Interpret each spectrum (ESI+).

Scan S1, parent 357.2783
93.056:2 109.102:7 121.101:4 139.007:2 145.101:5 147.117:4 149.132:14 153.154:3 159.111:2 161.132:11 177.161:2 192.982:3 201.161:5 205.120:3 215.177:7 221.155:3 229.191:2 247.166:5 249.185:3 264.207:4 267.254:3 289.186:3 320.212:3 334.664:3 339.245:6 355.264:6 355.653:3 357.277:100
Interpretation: Ion formula probably C24H37O2+. It comes off at 6.2 min.

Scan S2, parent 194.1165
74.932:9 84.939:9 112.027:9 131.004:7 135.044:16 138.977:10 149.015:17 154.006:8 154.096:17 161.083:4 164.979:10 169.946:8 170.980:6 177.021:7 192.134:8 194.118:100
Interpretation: Ion formula probably C11H16NO2+. This scan alone may not settle the call. It comes off at 6.6 min.

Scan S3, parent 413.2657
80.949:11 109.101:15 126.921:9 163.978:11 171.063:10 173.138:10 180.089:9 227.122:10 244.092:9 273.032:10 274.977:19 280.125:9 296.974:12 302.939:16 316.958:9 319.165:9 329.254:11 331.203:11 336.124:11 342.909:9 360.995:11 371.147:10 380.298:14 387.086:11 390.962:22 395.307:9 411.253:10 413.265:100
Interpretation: Ion formula probably C24H38NaO4+. This scan alone may not settle the call. Some main peaks are unassigned, so the spectrum may be mixed. It comes off at 6.3 min.

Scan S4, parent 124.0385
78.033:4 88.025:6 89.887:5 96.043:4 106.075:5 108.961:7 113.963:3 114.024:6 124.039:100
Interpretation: Ion formula probably C6H6NO2+. It comes off at 6.6 min.

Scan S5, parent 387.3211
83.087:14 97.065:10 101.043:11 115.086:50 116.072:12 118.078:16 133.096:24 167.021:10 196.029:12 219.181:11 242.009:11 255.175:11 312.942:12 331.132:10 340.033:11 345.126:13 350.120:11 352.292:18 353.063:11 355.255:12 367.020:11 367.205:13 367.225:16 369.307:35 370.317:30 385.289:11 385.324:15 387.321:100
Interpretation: Ion formula probably C21H43N2O4+. This scan alone may not settle the call. It comes off at 6.4 min.

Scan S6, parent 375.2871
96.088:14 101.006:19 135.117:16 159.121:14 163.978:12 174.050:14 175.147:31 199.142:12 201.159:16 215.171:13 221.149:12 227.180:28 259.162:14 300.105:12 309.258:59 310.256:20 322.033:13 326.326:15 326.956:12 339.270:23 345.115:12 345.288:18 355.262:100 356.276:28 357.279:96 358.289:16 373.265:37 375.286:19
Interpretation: Ion formula probably C24H39O3+. It comes off at 6.3 min.

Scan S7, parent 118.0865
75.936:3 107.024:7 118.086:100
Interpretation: Ion formula probably C5H12NO2+. This scan alone may not settle the call. It comes off at 6.5 min.

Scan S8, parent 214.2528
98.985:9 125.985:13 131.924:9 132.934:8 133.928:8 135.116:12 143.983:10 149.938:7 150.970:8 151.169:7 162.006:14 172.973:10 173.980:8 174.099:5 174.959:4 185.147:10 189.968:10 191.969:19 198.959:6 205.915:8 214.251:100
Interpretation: Ion formula probably C14H32N+. It comes off at 6.1 min.

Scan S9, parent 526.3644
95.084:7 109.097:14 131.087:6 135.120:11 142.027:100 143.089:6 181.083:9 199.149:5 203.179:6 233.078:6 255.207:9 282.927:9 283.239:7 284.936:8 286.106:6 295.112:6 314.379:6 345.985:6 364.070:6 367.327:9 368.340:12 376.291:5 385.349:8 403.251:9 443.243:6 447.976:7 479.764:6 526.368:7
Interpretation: Ion formula probably C29H53NO5P+. This scan alone may not settle the call. It comes off at 6.6 min.
Peak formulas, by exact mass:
m/z 526.368 precursor
m/z 385.349 C27H45O+ loss of C2H8NO4P
m/z 283.239 C21H31+
m/z 203.179 C15H23+
m/z 199.149 C15H19+
m/z 142.027 C2H9NO4P+
m/z 131.087 C10H11+
Ranked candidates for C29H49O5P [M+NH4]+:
COP(=O)(O)C(=O)OC1CCC2(C)C(=CCC3C2CCC2(C)C(C(C)CCCC(C)C)CCC32)C1: 0.13
not listed: 0.87

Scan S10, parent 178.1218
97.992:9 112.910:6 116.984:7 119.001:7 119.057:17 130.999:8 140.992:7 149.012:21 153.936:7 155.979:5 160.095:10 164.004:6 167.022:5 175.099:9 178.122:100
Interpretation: Ion formula probably C11H16NO+. This scan alone may not settle the call. It comes off at 6.6 min.

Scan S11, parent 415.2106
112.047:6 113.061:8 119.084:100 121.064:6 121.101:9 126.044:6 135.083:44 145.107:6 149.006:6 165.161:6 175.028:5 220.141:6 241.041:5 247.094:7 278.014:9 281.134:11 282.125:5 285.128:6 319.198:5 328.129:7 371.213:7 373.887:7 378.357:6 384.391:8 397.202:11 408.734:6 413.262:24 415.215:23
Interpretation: Ion formula probably C24H31O6+. This scan alone may not settle the call. It comes off at 6.5 min.
Peak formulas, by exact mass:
m/z 415.215 precursor
m/z 397.202 C24H29O5+ loss of H2O
m/z 285.128 C21H17O+ loss of C3H14O5
m/z 281.134 C22H17+ loss of C2H14O6
m/z 247.094 C14H15O4+ loss of C10H16O2
m/z 121.101 C9H13+
m/z 121.064 C8H9O+
m/z 119.084 C9H11+
m/z 113.061 C6H9O2+

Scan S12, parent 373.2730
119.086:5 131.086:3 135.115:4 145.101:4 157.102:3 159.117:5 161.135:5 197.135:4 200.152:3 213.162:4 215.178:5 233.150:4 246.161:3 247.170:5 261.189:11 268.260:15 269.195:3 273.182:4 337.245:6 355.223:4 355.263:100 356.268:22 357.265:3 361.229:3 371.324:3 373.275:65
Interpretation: Likely formula C24H36O3 ([M+H]+, ion C24H37O3+). It comes off at 6.5 min.
Peak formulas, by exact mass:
m/z 373.275 precursor
m/z 355.263 C24H35O2+ loss of H2O
m/z 273.182 C18H25O2+ loss of C6H12O
m/z 247.170 C16H23O2+ loss of C8H14O
m/z 215.178 C16H23+ loss of C8H14O3
m/z 213.162 C16H21+ loss of C8H16O3
m/z 159.117 C12H15+
m/z 119.086 C9H11+

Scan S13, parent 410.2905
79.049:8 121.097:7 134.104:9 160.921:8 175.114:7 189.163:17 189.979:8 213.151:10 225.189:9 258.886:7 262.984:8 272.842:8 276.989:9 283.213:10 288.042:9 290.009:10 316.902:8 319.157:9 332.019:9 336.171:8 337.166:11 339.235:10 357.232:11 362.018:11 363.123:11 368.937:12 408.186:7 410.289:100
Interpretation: Ion formula probably C23H40NO5+. It comes off at 6.1 min.

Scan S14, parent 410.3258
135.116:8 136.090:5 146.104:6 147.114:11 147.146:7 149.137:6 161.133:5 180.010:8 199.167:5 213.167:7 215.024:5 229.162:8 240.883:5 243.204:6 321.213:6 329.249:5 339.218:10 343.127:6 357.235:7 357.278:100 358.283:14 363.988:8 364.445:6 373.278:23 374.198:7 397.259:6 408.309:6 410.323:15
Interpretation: Tentatively ChenoDeoxyCholic acid, CC(CCC(=O)O)C1CCC2C3C(O)CC4CC(O)CCC4(C)C3CCC12C or a related isomer (C24H40O4, [M+NH4]+). It comes off at 6.8 min.
Peak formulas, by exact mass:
m/z 410.323 precursor
m/z 357.278 C24H37O2+ loss of 2 H2O + NH3
m/z 329.249 C22H33O2+ loss of C2H11NO2
m/z 199.167 C12H23O2+
m/z 161.133 C12H17+
m/z 135.116 C10H15+
Ranked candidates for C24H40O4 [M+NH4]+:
Hyodeoxycholic acid, CC(CCC(=O)O)C1CCC2C3CC(O)C4CC(O)CCC4(C)C3CCC12C: 0.07
ChenoDeoxyCholic acid, CC(CCC(=O)O)C1CCC2C3C(O)CC4CC(O)CCC4(C)C3CCC12C: 0.06
Deoxycholic acid, CC(CCC(=O)O)C1CCC2C3CCC4CC(O)CCC4(C)C3CC(O)C12C: 0.03
not listed: 0.84

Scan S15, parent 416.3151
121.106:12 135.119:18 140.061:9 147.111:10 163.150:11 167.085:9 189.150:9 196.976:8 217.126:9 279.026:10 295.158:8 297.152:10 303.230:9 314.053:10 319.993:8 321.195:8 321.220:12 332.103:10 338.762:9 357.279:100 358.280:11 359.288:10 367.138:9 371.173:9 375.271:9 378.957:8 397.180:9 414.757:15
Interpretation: Ion formula probably C26H42NO3+. It comes off at 6.2 min.
Peak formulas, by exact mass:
m/z 357.279 C24H37O2+ loss of C2H5NO
m/z 321.220 C23H29O+ loss of C3H13NO2
m/z 303.230 C20H31O2+ loss of C6H11NO
m/z 189.150 C10H21O3+
m/z 167.085 C13H11+
m/z 163.150 C12H19+

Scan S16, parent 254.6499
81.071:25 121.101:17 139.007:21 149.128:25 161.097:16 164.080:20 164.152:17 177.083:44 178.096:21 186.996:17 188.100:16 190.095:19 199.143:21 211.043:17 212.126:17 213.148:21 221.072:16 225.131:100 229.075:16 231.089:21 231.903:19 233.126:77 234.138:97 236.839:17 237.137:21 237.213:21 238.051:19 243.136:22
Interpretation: No annotation. It comes off at 6.8 min.

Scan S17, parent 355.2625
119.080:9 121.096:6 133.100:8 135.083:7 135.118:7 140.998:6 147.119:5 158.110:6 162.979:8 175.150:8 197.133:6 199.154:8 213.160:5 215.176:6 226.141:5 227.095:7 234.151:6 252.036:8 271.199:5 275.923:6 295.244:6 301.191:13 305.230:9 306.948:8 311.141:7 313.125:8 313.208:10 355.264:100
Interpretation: Composition C24H35O2+; not identified further. This scan alone may not settle the call. It comes off at 6.5 min.

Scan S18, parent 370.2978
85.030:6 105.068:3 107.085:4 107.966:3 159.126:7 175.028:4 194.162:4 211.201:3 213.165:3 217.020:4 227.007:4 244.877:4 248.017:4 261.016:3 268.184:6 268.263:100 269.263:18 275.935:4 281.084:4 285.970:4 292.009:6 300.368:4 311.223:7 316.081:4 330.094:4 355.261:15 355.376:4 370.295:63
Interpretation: Ion formula probably C21H40NO4+. This scan alone may not settle the call. It comes off at 6.6 min.
Peak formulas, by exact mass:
m/z 370.295 precursor
m/z 311.223 C18H31O4+ loss of C3H9N
m/z 268.263 C17H34NO+ loss of C4H6O3
m/z 85.030 C4H5O2+

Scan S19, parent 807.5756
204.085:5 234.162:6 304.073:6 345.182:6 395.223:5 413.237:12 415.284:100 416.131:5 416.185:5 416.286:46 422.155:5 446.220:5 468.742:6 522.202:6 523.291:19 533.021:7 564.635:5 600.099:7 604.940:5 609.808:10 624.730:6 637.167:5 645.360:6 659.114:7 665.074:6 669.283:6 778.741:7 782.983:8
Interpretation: Composition C48H80NaO8+; not identified further. This scan alone may not settle the call. It comes off at 6.3 min.

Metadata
Species: Mus musculus
Mass spectrometer: maXis
Preparation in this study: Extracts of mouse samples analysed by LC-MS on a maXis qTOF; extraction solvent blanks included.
Genotype: wild type
Model: MUP-uPA
Dataset: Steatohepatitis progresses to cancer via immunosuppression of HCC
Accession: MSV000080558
